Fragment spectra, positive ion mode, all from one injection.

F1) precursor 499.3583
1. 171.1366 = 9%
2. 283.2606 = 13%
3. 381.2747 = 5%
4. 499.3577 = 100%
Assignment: Likely formula C26H52O7 ([M+Na]+, ion C26H52NaO7+). Class: Fatty Acyls. A better scan would help confirm this. (p = 0.74). It comes off at 10.4 min.
Peaks:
- 171.1366: C10H19O2+
- 283.2606: C18H35O2+
- 499.3577: precursor
Chance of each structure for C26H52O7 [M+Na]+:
- CCCCCCCCCCCCCCCC(=O)OCCOCCOCCOCCOCCO 33%
- CCCCCCCCOCCOCCOCCOCCOCCOC(=O)CCCCCCC 5%
- other 62%

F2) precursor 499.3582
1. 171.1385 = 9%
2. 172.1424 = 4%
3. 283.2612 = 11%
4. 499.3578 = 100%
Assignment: Likely formula C26H52O7 ([M+Na]+, ion C26H52NaO7+). Class: Fatty Acyls. A better scan would help confirm this. (p = 0.74). It comes off at 10.5 min.
Peaks:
- 171.1385: C10H19O2+
- 283.2612: C18H35O2+
- 499.3578: precursor
Chance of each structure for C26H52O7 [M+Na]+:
- CCCCCCCCCCCCCCCC(=O)OCCOCCOCCOCCOCCO 33%
- CCCCCCCCOCCOCCOCCOCCOCCOC(=O)CCCCCCC 5%
- other 62%

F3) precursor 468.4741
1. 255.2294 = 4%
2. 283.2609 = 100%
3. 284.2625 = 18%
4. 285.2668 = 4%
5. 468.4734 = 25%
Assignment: Likely formula C30H62NO2 ([M]+, ion C30H62NO2+). Class: Fatty Acyls. (p = 0.83). It comes off at 11.1 min.
Peaks:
- 283.2609: C18H35O2+
- 468.4734: precursor
Chance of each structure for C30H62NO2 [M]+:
- CCCCCCCCCCCCCCCC(=O)OCC[N+](C)(C)CCCCCCCCCC (in silico) 12%
- tributyl(2-hexadecanoyloxyethyl)azanium, CCCCCCCCCCCCCCCC(=O)OCC[N+](CCCC)(CCCC)CCCC 11%
- other 77%

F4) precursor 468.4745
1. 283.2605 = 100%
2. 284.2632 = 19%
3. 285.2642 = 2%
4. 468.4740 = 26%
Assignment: Likely formula C30H62NO2 ([M]+, ion C30H62NO2+). (p = 0.83). It comes off at 11.1 min.
Peaks:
- 283.2605: C18H35O2+
- 468.4740: precursor
Chance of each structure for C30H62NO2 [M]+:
- CCCCCCCCCCCCCCCC(=O)OCC[N+](C)(C)CCCCCCCCCC (in silico) 12%
- tributyl(2-hexadecanoyloxyethyl)azanium, CCCCCCCCCCCCCCCC(=O)OCC[N+](CCCC)(CCCC)CCCC 11%
- other 77%

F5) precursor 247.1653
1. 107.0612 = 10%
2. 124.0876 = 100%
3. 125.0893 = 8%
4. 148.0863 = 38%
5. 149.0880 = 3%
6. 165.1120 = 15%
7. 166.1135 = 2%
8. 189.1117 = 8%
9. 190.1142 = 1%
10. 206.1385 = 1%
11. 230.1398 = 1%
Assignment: Tentative composition C12H19N6+. (p = 0.74). It comes off at 14.3 min.
Peaks:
- 107.0612: C6H7N2+
- 124.0876: C6H10N3+
- 148.0863: C8H10N3+
- 165.1120: C8H13N4+
- 189.1117: C10H13N4+

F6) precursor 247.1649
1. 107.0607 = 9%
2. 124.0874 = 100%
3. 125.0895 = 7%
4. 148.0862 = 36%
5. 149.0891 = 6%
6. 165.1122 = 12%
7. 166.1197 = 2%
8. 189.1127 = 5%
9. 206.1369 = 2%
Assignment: Tentative composition C12H19N6+. (p = 0.74). It comes off at 14.3 min.
Peaks:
- 107.0607: C6H7N2+
- 124.0874: C6H10N3+
- 148.0862: C8H10N3+
- 165.1122: C8H13N4+
- 189.1127: C10H13N4+

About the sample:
Source given for the study: Homo sapiens
Instrument: maXis
Preparation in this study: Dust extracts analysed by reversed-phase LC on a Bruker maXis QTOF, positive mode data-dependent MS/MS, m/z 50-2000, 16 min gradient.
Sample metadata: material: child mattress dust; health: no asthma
Title: Mattress Dust
